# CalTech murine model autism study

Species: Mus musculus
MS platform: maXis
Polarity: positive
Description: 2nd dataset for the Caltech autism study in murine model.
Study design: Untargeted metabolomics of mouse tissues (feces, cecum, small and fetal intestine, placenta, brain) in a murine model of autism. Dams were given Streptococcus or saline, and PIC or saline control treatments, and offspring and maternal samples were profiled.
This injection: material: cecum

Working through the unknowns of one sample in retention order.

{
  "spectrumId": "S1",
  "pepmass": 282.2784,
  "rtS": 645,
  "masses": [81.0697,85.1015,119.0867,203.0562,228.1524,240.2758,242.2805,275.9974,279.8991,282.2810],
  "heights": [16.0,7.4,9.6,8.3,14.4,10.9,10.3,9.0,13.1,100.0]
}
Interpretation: Tentative composition C18H36NO+.

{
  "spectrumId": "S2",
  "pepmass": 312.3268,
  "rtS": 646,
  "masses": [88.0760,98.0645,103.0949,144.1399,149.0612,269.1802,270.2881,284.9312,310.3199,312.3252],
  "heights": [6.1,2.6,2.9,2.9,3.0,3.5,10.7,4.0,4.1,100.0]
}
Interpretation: Tentative composition C20H42NO+. A better scan would help confirm this.

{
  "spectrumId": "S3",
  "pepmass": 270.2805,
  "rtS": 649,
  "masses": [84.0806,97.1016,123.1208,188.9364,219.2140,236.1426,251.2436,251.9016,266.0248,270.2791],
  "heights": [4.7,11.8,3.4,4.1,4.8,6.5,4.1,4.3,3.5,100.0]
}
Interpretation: Tentative composition C17H36NO+. A better scan would help confirm this.

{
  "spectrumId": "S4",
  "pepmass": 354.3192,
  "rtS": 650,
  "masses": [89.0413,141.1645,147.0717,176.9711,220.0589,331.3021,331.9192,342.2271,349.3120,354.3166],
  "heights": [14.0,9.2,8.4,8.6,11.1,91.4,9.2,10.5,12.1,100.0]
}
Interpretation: Small ions: 141.1645 C10H21+. Formula: undetermined. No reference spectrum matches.

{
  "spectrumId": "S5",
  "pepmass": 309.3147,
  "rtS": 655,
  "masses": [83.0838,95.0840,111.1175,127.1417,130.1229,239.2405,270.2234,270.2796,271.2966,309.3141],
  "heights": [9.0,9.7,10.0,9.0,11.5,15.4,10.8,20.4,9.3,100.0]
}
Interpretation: Tentative composition C21H41O+. This ion alone may not settle the call.

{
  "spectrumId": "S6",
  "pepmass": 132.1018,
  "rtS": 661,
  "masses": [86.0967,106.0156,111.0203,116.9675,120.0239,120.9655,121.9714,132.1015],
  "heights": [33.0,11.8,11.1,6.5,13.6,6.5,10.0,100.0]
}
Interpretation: C6H14NO2+; most likely C6H13NO2 as [M+H]+. No structure assigned.

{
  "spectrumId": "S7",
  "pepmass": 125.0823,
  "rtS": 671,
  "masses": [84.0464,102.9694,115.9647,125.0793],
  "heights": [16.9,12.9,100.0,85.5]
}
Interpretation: Tentative composition C5H9N4+. A better scan would help confirm this.

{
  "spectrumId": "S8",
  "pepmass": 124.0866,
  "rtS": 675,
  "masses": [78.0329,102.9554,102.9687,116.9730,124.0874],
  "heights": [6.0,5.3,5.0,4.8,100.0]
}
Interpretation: C6H10N3+; most likely C6H9N3 as [M+H]+. No structure assigned.

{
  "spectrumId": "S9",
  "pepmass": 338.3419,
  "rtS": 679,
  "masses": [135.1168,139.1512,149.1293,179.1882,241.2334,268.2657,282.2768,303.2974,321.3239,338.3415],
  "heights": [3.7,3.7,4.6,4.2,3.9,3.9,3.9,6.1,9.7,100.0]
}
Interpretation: Tentative composition C22H44NO+. A better scan would help confirm this.

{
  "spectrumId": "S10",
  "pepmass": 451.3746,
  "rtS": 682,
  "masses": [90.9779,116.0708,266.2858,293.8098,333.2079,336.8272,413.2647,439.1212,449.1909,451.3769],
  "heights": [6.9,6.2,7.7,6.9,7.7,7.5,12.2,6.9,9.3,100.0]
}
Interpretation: Tentative composition C26H52NaO4+. This ion alone may not settle the call.

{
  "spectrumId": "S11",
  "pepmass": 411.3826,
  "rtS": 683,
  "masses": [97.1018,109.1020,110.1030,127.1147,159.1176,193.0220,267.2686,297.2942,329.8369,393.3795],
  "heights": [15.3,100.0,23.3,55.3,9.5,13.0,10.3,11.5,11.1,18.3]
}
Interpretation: Tentative composition C26H51O3+. A better scan would help confirm this.

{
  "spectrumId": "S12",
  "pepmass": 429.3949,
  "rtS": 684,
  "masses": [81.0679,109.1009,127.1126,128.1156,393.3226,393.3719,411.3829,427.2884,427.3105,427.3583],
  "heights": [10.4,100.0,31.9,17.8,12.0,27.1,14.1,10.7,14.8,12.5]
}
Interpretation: Tentative composition C26H53O4+.
Assigned peaks: 109.1009 C8H13+ | 127.1126 C8H15O+ | 393.3719 C26H49O2+ (loss of 2 H2O) | 411.3829 C26H51O3+ (loss of H2O)

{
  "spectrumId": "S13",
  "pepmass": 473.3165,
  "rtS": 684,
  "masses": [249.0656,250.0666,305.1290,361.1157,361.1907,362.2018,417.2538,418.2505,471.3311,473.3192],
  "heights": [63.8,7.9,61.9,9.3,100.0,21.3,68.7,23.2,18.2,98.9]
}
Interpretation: C29H46O3P+; most likely C29H45O3P as [M+H]+. No structure assigned. Class: Benzene and substituted derivatives.
Assigned peaks: 249.0656 C13H14O3P+ | 305.1290 C17H22O3P+ (loss of C12H24) | 361.1907 C21H30O3P+ (loss of C8H16) | 417.2538 C25H38O3P+ (loss of C4H8) | 473.3192 C29H46O3P+ (precursor)
Chance of each structure for C29H45O3P [M+H]+: CC(C)(C)c1ccc(OP(C)(=O)Oc2ccc(C(C)(C)C)cc2C(C)(C)C)c(C(C)(C)C)c1, p=0.25 | bis(2,4-ditert-butylphenyl) methyl phosphite, COP(Oc1ccc(C(C)(C)C)cc1C(C)(C)C)Oc1ccc(C(C)(C)C)cc1C(C)(C)C, p=0.14 | Cc1cc(C(C)(C)C)c(OP(O)Oc2ccc(C(C)(C)C)cc2C(C)(C)C)c(C(C)(C)C)c1, p=0.11 | none of these, p=0.50

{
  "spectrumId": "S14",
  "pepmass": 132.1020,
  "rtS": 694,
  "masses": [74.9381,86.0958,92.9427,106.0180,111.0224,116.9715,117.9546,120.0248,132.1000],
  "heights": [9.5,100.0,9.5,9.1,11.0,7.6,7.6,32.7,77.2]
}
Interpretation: Precursor loses CH2O2 to 86.0958. Small ions: 86.0958 C5H12N+. Formula: undetermined. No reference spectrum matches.

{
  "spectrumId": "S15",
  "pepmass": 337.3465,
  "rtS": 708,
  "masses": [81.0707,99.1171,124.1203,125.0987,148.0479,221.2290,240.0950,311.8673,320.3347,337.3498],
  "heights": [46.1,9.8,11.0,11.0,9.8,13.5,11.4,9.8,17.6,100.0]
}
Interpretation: Small ions: 99.1171 C7H15+, 81.0707 C6H9+. Formula: undetermined. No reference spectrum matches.

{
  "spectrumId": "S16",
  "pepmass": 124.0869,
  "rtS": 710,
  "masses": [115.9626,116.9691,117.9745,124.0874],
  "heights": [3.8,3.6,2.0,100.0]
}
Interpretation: Tentative composition C6H10N3+.

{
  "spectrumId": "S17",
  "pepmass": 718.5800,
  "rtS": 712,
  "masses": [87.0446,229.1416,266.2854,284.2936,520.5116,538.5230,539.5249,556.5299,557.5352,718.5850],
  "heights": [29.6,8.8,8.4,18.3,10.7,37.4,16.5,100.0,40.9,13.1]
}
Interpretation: Tentatively the lipid HexCer 34:0;O3 (C40H79NO9, [M+H]+).
Assigned peaks: 87.0446 C4H7O2+ | 229.1416 C12H21O4+ | 266.2854 C18H36N+ | 284.2936 C18H38NO+ | 520.5116 C34H66NO2+ (loss of C6H14O7) | 556.5299 C34H70NO4+ (loss of C6H10O5) | 718.5850 C40H80NO9+ (precursor)

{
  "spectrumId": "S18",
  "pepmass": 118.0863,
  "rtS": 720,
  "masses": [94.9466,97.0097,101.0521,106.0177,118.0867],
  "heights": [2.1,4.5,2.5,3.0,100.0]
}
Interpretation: Ion formula C5H12NO2+; adduct and structure open.

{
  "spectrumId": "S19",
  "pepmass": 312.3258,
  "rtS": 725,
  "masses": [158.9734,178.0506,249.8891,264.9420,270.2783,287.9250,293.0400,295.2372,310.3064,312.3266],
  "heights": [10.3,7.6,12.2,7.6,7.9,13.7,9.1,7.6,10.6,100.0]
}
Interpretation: Tentative composition C20H42NO+. A better scan would help confirm this.

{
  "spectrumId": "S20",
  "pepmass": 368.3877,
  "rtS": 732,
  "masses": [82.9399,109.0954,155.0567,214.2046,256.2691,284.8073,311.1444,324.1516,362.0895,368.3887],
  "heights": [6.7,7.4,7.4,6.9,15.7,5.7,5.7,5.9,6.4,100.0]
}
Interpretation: Tentative composition C24H50NO+. A better scan would help confirm this.

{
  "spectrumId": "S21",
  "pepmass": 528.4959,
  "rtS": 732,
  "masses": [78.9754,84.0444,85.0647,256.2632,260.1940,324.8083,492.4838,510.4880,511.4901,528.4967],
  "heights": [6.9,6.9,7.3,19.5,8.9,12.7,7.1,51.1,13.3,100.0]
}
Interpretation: Ion formula C32H66NO4+; adduct and structure open. A better scan would help confirm this.

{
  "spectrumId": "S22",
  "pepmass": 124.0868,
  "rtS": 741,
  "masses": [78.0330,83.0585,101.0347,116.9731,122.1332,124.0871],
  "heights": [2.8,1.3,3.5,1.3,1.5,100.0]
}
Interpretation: Tentative composition C6H10N3+.

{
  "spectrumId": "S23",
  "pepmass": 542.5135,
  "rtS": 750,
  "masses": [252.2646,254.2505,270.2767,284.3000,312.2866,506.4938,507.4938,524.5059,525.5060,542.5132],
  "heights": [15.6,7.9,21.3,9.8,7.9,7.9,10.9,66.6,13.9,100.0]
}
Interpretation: C33H68NO4+; most likely C33H67NO4 as [M+H]+. No structure assigned.
Assigned peaks: 270.2767 C17H36NO+ | 312.2866 C19H38NO2+ | 506.4938 C33H64NO2+ (loss of 2 H2O) | 524.5059 C33H66NO3+ (loss of H2O) | 542.5132 C33H68NO4+ (precursor)

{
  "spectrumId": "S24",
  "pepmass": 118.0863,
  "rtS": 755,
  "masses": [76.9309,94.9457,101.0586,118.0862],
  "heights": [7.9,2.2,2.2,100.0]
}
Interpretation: Ion formula C5H12NO2+; adduct and structure open.

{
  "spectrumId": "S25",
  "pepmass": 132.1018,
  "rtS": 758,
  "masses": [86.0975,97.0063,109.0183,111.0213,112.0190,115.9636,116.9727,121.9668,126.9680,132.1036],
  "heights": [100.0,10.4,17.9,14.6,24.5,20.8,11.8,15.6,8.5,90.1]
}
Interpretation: Small ions: 86.0975 C5H12N+. Formula candidates: C6H14NO2+ (score 0.09, explains 23%). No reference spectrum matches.

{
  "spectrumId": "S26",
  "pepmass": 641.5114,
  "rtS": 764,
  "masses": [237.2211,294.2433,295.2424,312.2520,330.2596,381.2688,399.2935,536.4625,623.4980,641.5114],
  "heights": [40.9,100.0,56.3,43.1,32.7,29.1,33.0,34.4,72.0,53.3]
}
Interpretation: C36H69N2O7+; most likely C36H68N2O7 as [M+H]+. No structure assigned. Class: Carboxylic acids and derivatives. A better scan would help confirm this.
Assigned peaks: 237.2211 C16H29O+ | 294.2433 C18H32NO2+ | 295.2424 C22H31+ | 312.2520 C18H34NO3+ | 536.4625 C33H62NO4+ (loss of C3H7NO3) | 623.4980 C36H67N2O6+ (loss of H2O) | 641.5114 C36H69N2O7+ (precursor)
Chance of each structure for C36H68N2O7 [M+H]+: NAGlySer 15:0/16:0, CCCCCCCCCCCCCCC(=O)OC(CCCCCCCC)CCCCCCC(=O)NCC(=O)NC(CO)C(=O)O, p=0.26 | CC(C)CCCCCCCCCCCC(=O)OC(CCCCCCCCCCC(C)C)CC(=O)NCC(=O)NC(CO)C(=O)O, p=0.09 | Topostin D (D640), CCCCCCCCCCCCCC(CC(=O)NCC(=O)NC(CO)C(=O)O)OC(=O)CCCCCCCCCCCC(C)C, p=0.08 | CCCCCCCCCCCCCC(=O)OC(CCCCCCCC)CCCCCCCC(=O)NCC(=O)NC(CO)C(=O)O, p=0.03 | none of these, p=0.54

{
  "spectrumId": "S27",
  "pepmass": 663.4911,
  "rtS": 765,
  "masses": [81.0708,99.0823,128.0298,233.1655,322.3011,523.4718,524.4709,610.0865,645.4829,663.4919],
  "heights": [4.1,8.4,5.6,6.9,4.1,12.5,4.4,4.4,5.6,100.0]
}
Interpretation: Ion formula C36H68N2NaO7+; adduct and structure open. This ion alone may not settle the call.

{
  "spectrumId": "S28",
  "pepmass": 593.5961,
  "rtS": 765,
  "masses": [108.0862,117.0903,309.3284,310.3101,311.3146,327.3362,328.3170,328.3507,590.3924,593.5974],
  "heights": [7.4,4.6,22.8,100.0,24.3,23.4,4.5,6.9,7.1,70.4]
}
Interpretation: [M+H]+ of C38H76N2O2; a weak lead is CCCCCCCCCCCCCCCCCC(=O)NCCNC(=O)CCCCCCCCCCCCCCCCC or something close to it. A better scan would help confirm this.
Assigned peaks: 117.0903 C6H13O2+ | 310.3101 C20H40NO+ | 327.3362 C20H43N2O+ | 593.5974 C38H77N2O2+ (precursor)
Chance of each structure for C38H76N2O2 [M+H]+: CCCCCCCCCCCCCCCCCC(=O)NCCNC(=O)CCCCCCCCCCCCCCCCC, p=0.69 | N-(2-aminoethyl)-N-octadecanoyloctadecanamide, CCCCCCCCCCCCCCCCCC(=O)N(CCN)C(=O)CCCCCCCCCCCCCCCCC, p=0.04 | none of these, p=0.27

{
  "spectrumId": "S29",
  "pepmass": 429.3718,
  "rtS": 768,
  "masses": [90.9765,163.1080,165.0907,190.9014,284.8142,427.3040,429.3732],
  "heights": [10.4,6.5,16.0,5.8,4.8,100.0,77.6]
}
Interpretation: Ion formula C29H49O2+; adduct and structure open. A better scan would help confirm this.

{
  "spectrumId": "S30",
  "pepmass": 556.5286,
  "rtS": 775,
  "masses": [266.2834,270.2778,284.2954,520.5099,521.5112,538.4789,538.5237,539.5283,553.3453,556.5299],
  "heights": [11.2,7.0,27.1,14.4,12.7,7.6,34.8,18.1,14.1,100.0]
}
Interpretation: Ion formula C34H70NO4+; adduct and structure open.
Assigned peaks: 266.2834 C18H36N+ | 270.2778 C17H36NO+ | 284.2954 C18H38NO+ | 520.5099 C34H66NO2+ (loss of 2 H2O) | 556.5299 C34H70NO4+ (precursor)
